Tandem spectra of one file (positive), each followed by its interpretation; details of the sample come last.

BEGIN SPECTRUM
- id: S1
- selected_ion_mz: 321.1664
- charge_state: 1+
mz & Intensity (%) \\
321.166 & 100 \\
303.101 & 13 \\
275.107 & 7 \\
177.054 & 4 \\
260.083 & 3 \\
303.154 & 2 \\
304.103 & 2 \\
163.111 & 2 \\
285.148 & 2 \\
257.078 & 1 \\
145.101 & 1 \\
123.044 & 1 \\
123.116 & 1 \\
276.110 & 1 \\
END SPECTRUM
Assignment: Ion formula probably C16H26NaO5+. A better scan would help confirm this. RT 3.2 min.

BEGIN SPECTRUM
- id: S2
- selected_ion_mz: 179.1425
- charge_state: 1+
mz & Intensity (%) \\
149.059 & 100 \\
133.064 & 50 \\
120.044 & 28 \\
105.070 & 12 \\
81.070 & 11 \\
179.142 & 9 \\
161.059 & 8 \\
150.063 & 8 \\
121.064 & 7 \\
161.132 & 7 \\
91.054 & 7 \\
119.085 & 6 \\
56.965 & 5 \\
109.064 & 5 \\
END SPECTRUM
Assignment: Ion formula C12H19O+; adduct and structure open. A better scan would help confirm this. Some main peaks are unassigned, so the spectrum may be mixed. RT 3.3 min.

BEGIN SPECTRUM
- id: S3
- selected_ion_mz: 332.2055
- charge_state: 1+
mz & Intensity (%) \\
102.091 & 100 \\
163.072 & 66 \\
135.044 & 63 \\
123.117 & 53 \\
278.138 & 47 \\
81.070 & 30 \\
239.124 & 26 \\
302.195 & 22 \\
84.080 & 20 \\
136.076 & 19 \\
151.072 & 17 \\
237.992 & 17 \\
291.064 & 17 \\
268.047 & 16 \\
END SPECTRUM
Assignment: Ion formula probably C16H30NO6+. (p = 0.59). RT 3.3 min.
Peak formulas, by exact mass: 302.195 = C15H28NO5+ loss of CH2O; 136.076 = C8H10NO+ loss of C8H20O5; 135.044 = C8H7O2+ loss of C8H23NO4; 123.117 = C9H15+; 102.091 = C5H12NO+; 84.080 = C5H10N+; 81.070 = C6H9+

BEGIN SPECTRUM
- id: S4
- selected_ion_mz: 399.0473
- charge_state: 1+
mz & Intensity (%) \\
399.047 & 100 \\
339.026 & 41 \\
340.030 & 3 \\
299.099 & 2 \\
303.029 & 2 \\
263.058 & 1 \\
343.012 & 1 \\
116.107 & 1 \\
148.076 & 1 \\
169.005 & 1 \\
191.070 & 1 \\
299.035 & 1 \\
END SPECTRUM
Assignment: Ion formula probably C15H18Cl2N2NaO5+. This ion alone may not settle the call. (p = 0.72). RT 3.3 min.
Peak formulas, by exact mass: 399.047 = C15H18Cl2N2NaO5+ (precursor); 339.026 = C13H14Cl2N2NaO3+ loss of C2H4O2; 299.099 = C14H16N2NaO4+ loss of CH2Cl2O

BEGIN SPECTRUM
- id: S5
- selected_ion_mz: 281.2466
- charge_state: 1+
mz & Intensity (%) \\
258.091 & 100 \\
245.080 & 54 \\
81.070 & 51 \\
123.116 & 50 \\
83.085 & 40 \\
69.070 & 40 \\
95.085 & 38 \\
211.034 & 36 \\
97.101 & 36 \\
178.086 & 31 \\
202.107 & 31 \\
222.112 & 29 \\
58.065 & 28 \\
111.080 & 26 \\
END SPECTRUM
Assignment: Low-mass fragments fit 123.116 C9H15+, 111.080 C7H11O+, 97.101 C7H13+, 95.085 C7H11+, 83.085 C6H11+, 81.070 C6H9+, 69.070 C5H9+, 58.065 C3H8N+. RT 3.3 min.

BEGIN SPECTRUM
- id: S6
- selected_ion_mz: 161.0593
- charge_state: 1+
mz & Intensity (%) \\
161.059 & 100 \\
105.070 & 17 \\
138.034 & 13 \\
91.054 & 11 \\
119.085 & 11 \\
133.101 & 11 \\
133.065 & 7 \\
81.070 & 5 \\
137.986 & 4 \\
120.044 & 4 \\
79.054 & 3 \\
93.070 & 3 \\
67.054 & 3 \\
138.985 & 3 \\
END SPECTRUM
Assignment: Losses from the precursor: CO to 133.065. Low-mass fragments fit 105.070 C8H9+, 91.054 C7H7+, 81.070 C6H9+, 79.054 C6H7+, 67.054 C5H7+. Possible markers: 91.054 (benzyl or tropylium). RT 3.3 min.

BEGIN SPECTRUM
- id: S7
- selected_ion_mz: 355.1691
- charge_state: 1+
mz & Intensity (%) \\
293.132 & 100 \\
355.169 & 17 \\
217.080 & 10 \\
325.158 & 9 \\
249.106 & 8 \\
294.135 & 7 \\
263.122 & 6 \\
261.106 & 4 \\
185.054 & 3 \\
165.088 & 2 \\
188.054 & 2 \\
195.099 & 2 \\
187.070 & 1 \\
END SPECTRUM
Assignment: Ion formula probably C12H24N6NaO5+. (p = 0.67). RT 3.3 min.
Peak formulas, by exact mass: 355.169 = C12H24N6NaO5+ (precursor); 325.158 = C11H22N6NaO4+ loss of CH2O; 293.132 = C10H18N6NaO3+ loss of C2H6O2; 263.122 = C9H16N6NaO2+ loss of C3H8O3; 249.106 = C8H14N6NaO2+ loss of C4H10O3; 217.080 = C6H11N5O4+•
Chance of each structure for C12H24N6O5 [M+Na]+: COCN(COC)c1nc(NCO)nc(N(COC)COC)n1: 20%; COCNc1nc(N(CO)COC)nc(N(COC)COC)n1: 15%; none of these: 65%

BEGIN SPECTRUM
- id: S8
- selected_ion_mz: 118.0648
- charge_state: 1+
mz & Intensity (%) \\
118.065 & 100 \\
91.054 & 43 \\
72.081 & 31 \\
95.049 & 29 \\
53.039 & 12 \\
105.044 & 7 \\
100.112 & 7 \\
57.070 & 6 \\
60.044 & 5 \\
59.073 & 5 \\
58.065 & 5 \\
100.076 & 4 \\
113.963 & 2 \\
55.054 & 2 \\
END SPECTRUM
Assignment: Ion formula probably C8H8N+. RT 3.3 min.

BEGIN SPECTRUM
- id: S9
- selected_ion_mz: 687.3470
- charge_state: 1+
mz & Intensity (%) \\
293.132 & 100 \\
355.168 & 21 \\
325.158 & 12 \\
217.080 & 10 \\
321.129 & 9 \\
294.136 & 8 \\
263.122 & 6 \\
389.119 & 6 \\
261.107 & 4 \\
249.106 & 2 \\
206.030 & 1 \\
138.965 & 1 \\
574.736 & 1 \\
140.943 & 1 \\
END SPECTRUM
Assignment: Tentatively COCN(COC)c1nc(NCO)nc(N(COC)COC)n1 or a related isomer (C12H24N6O5, [2M+Na]+). This ion alone may not settle the call. (p = 0.51). RT 3.4 min.
Peak formulas, by exact mass: 261.107 = C10H17N2O6+; 217.080 = C7H10N6NaO+

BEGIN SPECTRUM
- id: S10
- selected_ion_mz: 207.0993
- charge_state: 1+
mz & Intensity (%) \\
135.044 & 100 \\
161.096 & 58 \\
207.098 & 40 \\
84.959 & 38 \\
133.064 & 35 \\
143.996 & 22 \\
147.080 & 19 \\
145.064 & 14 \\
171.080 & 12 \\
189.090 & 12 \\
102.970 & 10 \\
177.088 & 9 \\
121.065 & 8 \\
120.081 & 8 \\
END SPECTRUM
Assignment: Ion formula probably C10H16NaO3+. A better scan would help confirm this. RT 3.4 min.

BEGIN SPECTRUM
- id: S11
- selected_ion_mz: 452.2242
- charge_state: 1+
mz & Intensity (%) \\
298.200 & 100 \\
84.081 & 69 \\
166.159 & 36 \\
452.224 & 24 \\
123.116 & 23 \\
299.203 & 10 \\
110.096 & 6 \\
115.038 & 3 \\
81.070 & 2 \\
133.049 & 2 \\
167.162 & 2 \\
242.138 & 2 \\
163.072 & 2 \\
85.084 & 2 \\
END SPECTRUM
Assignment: [M+Na]+ of C21H35NO8; best candidate, uncertain: COC(=O)CCC(=O)OCCN1C(C)(C)CC(OC(=O)CCC(=O)OC)CC1(C)C. (p = 0.52). RT 3.4 min.
Peak formulas, by exact mass: 452.224 = C21H35NNaO8+ (precursor); 298.200 = C16H28NO4+ loss of C5H7NaO4; 166.159 = C11H20N+; 123.116 = C9H15+; 110.096 = C7H12N+; 84.081 = C5H10N+
Chance of each structure for C21H35NO8 [M+Na]+: COC(=O)CCC(=O)OCCN1C(C)(C)CC(OC(=O)CCC(=O)OC)CC1(C)C: 52%; none of these: 48%

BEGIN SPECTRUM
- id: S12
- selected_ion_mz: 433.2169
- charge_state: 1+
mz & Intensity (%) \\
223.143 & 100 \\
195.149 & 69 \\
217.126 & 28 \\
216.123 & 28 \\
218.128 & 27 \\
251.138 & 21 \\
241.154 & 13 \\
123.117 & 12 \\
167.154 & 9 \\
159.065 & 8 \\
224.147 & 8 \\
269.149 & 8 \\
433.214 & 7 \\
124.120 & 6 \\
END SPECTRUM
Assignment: Low-mass fragments fit 167.154 C10H19N2+, 159.065 C7H11O4+, 123.117 C9H15+. RT 3.4 min.

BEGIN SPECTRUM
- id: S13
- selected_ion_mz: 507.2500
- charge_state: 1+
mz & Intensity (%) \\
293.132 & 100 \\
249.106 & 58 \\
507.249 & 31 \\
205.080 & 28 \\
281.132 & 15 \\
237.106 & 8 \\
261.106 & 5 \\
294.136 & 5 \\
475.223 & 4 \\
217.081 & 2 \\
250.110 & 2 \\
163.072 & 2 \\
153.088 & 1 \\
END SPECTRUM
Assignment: No annotation. RT 3.4 min.

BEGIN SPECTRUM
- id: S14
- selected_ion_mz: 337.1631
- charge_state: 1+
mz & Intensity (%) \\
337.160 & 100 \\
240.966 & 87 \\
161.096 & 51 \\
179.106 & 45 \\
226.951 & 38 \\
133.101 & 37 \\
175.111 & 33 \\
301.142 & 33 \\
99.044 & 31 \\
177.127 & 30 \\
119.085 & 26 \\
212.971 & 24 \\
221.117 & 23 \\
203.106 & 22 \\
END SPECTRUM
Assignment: Losses from the precursor: 2 H2O to 301.142, C6H10O5 to 175.111. Low-mass fragments fit 133.101 C10H13+, 119.085 C9H11+, 99.044 C5H7O2+. RT 3.4 min.

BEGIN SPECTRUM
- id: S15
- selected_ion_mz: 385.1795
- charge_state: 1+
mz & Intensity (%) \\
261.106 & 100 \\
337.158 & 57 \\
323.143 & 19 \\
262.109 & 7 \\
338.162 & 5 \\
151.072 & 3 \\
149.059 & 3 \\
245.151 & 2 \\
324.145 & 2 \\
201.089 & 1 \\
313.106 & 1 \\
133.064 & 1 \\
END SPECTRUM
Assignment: Ion formula probably C13H26N6NaO6+. (p = 0.67). RT 3.4 min.
Peak formulas, by exact mass: 337.158 = C12H22N6NaO4+ loss of CH4O2; 323.143 = C11H20N6NaO4+ loss of C2H6O2; 261.106 = C8H15N5O5+•
Chance of each structure for C13H26N6O6 [M+Na]+: COCN(COC)c1nc(N(CO)CO)nc(N(COC)COC)n1: 32%; COCN(CO)c1nc(N(CO)COC)nc(N(COC)COC)n1: 12%; none of these: 56%

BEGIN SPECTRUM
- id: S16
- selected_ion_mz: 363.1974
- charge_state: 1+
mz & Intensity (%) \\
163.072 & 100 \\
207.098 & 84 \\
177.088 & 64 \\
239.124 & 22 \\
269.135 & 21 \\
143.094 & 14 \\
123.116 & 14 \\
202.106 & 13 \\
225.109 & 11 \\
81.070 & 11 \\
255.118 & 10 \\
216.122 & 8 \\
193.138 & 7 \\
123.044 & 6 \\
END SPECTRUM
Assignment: Ion C13H27N6O6+, likely [M+H]+ of C13H26N6O6; structure open. Likely class: Organonitrogen compounds. (p = 0.89). RT 3.4 min.
Peak formulas, by exact mass: 269.135 = C10H17N6O3+ loss of C3H10O3; 216.122 = C10H18NO4+ loss of C3H9N5O2; 202.106 = C9H16NO4+ loss of C4H11N5O2; 177.088 = C7H9N6+ loss of C6H18O6; 163.072 = C6H7N6+; 123.116 = C9H15+; 123.044 = C7H7O2+; 81.070 = C6H9+
Chance of each structure for C13H26N6O6 [M+H]+: COCN(CO)c1nc(N(CO)COC)nc(N(COC)COC)n1: 46%; COCN(COC)c1nc(N(CO)CO)nc(N(COC)COC)n1: 23%; none of these: 31%

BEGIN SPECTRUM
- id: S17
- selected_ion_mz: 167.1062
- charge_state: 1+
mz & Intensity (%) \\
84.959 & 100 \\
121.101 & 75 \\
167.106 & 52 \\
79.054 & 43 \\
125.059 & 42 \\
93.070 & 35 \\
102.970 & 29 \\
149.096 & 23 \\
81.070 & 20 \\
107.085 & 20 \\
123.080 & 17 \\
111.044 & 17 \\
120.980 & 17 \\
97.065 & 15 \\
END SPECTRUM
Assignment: Ion C10H15O2+, likely [M+H]+ of C10H14O2; structure open. (p = 0.76). RT 3.4 min.
Peak formulas, by exact mass: 167.106 = C10H15O2+ (precursor); 149.096 = C10H13O+ loss of H2O; 125.059 = C7H9O2+ loss of C3H6; 123.080 = C8H11O+ loss of C2H4O; 111.044 = C6H7O2+ loss of C4H8; 107.085 = C8H11+ loss of C2H4O2; 97.065 = C6H9O+ loss of C4H6O; 93.070 = C7H9+ loss of C3H6O2; 81.070 = C6H9+ loss of C4H6O2; 79.054 = C6H7+ loss of C4H8O2
Chance of each structure for C10H14O2 [M+H]+: Perillic acid, C=C(C)C1CC=C(C(=O)O)CC1: 20%; myrtenic acid, CC1(C)C2CC=C(C(=O)O)C1C2: 6%; none of these: 74%

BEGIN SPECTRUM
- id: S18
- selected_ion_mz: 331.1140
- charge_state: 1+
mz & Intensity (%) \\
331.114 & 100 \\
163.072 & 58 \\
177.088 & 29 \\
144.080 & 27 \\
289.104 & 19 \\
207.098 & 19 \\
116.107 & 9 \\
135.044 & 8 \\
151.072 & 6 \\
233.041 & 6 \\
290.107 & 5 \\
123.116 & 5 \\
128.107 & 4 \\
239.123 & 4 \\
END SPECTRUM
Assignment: Tentatively 11-Hydroxycurvularin, CC1CCCC(O)CC(=O)c2c(O)cc(O)cc2CC(=O)O1 or a related isomer (C16H20O6, [M+Na]+). A better scan would help confirm this. (p = 0.56). RT 3.4 min.
Peak formulas, by exact mass: 331.114 = C16H20NaO6+ (precursor); 289.104 = C14H18NaO5+ loss of C2H2O; 233.041 = C10H10NaO5+ loss of C6H10O; 207.098 = C10H16NaO3+ loss of C6H4O3; 177.088 = C9H14NaO2+ loss of C7H6O4; 163.072 = C8H12NaO2+ loss of C8H8O4; 151.072 = C7H12NaO2+ loss of C9H8O4; 135.044 = C8H7O2+ loss of C8H13NaO4; 123.116 = C9H15+
Chance of each structure for C16H20O6 [M+Na]+: 11-Hydroxycurvularin, CC1CCCC(O)CC(=O)c2c(O)cc(O)cc2CC(=O)O1: 35%; Sumalactone D, CC(O)C1CCCCC(=O)c2c(O)cc(O)cc2CC(=O)O1: 3%; none of these: 62%

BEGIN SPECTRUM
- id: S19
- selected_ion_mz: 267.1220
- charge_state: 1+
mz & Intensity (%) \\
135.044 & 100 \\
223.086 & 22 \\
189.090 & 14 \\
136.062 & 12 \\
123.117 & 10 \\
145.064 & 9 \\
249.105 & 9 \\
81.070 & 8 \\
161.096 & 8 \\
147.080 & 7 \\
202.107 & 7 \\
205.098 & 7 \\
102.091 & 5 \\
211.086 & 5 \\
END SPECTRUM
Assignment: Low-mass fragments fit 123.117 C9H15+, 102.091 C5H12NO+, 81.070 C6H9+. Formula candidates: C14H19O5+ (53% of fragment height). RT 3.4 min.

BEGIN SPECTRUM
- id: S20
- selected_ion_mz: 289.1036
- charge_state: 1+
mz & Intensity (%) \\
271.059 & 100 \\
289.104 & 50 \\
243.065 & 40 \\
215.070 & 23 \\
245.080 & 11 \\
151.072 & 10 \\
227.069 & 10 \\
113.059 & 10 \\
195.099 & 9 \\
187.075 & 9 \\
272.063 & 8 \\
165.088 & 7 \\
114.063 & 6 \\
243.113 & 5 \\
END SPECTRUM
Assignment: Ion formula probably C14H18NaO5+. This ion alone may not settle the call. RT 3.4 min.

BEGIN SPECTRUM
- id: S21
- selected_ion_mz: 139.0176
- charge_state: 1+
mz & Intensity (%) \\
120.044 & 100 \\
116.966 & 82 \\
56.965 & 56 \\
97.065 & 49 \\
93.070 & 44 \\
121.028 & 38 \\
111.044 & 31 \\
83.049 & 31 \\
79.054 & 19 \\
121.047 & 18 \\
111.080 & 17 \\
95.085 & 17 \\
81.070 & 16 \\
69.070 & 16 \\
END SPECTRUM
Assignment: Not annotated. RT 3.4 min.

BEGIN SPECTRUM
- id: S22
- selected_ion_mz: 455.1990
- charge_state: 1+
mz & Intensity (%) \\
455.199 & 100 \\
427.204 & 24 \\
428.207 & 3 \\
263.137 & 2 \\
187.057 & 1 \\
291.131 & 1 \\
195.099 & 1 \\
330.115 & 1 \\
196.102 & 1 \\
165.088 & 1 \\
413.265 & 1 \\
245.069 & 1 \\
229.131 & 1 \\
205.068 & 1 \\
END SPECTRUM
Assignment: Ion formula probably C19H32N2NaO9+. (p = 0.51). RT 3.5 min.
Peak formulas, by exact mass: 455.199 = C19H32N2NaO9+ (precursor); 427.204 = C18H32N2NaO8+ loss of CO; 291.131 = C13H20N2NaO4+ loss of C6H12O5; 263.137 = C12H20N2NaO3+ loss of C7H12O6; 195.099 = C9H16NaO3+; 187.057 = C6H12NaO5+

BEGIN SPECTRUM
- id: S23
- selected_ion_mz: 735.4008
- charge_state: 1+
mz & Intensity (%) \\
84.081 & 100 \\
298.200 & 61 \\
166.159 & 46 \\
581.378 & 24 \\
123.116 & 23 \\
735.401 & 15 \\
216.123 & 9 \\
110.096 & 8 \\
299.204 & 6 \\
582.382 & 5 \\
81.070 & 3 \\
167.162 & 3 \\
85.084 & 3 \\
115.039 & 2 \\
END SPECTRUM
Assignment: Low-mass fragments fit 166.159 C11H20N+, 123.116 C9H15+, 110.096 C7H12N+, 84.081 C5H10N+. Possible markers: 84.081 (lysine or pipecolate immonium). RT 3.5 min.

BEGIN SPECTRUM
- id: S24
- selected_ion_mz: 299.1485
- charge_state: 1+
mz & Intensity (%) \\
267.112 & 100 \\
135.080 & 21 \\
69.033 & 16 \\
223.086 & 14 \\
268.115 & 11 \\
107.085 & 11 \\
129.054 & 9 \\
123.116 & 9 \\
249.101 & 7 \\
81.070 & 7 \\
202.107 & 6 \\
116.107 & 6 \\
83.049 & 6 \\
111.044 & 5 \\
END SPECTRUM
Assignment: Ion formula probably C15H23O6+. A better scan would help confirm this. Some main peaks are unassigned, so the spectrum may be mixed. RT 3.5 min.

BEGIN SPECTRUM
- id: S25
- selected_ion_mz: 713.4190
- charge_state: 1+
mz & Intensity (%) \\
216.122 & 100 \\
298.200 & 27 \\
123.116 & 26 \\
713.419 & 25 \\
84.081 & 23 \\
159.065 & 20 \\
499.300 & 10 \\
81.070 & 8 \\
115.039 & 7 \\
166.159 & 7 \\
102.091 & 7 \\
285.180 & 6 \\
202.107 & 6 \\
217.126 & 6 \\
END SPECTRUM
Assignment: Ion formula probably C36H61N2O12+. (p = 0.67). RT 3.5 min.
Peak formulas, by exact mass: 713.419 = C36H61N2O12+ (precursor); 499.300 = C25H43N2O8+; 298.200 = C16H28NO4+; 285.180 = C14H25N2O4+; 216.122 = C10H18NO4+; 202.107 = C9H16NO4+; 166.159 = C11H20N+; 159.065 = C7H11O4+; 123.116 = C9H15+; 115.039 = C5H7O3+; 102.091 = C5H12NO+; 84.081 = C5H10N+; 81.070 = C6H9+

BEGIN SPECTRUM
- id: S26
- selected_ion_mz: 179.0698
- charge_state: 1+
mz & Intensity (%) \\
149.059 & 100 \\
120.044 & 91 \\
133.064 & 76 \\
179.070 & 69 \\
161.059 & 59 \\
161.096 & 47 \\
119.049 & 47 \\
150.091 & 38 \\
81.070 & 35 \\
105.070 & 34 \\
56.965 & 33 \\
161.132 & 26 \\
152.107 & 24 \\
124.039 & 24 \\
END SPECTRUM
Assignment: Ion C10H11O3+, likely [M+H]+ of C10H10O3; structure open. (p = 0.85). RT 3.5 min.
Peak formulas, by exact mass: 179.070 = C10H11O3+ (precursor); 161.059 = C10H9O2+ loss of H2O; 149.059 = C9H9O2+ loss of CH2O; 133.064 = C9H9O+ loss of CH2O2; 119.049 = C8H7O+ loss of C2H4O2; 105.070 = C8H9+ loss of C2H2O3; 81.070 = C6H9+ loss of C4H2O3

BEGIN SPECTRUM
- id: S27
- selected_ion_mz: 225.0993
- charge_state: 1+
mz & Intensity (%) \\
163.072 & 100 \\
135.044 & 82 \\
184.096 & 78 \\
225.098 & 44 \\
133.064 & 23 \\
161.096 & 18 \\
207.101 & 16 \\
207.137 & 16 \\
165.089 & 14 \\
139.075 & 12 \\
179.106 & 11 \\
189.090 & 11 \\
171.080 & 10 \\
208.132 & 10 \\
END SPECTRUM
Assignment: Ion formula C12H14N2NaO+; adduct and structure open. This ion alone may not settle the call. Some main peaks are unassigned, so the spectrum may be mixed. RT 3.5 min.

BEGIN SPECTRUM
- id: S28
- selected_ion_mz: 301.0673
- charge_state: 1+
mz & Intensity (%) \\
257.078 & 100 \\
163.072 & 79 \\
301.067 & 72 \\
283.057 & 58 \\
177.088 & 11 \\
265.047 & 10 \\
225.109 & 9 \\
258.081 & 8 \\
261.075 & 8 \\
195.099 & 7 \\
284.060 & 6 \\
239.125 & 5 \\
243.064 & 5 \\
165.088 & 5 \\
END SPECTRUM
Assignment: Ion C14H14NaO6+, likely [M+Na]+ of C14H14O6; structure open. (p = 0.85). RT 3.5 min.
Peak formulas, by exact mass: 301.067 = C14H14NaO6+ (precursor); 283.057 = C14H12NaO5+ loss of H2O; 261.075 = C14H13O5+ loss of HNaO; 257.078 = C13H14NaO4+ loss of CO2; 243.064 = C14H11O4+ loss of H3NaO2

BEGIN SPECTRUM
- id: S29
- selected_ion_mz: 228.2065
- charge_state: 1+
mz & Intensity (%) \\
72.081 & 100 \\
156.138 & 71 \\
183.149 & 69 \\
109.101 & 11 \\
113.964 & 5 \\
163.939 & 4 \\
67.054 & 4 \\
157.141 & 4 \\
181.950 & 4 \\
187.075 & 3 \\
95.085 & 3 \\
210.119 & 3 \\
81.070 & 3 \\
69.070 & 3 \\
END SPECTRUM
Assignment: Ion formula C12H26N3O+; adduct and structure open. A better scan would help confirm this. (p = 0.94). RT 3.5 min.
Peak formulas, by exact mass: 183.149 = C10H19N2O+ loss of C2H7N; 156.138 = C9H18NO+ loss of C3H8N2; 109.101 = C8H13+ loss of C4H13N3O; 72.081 = C4H10N+ loss of C8H16N2O; 67.054 = C5H7+ loss of C7H19N3O

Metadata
Organism: Alternaria
Instrument: Q Exactive
Method: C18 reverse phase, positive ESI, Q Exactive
Extract: ethyl acetate
Material: fungal culture extract
Time: 3 weeks
Data set: Chemical and Genetic Fungal Diversity
Tags: LCMS, ALTERNARIA
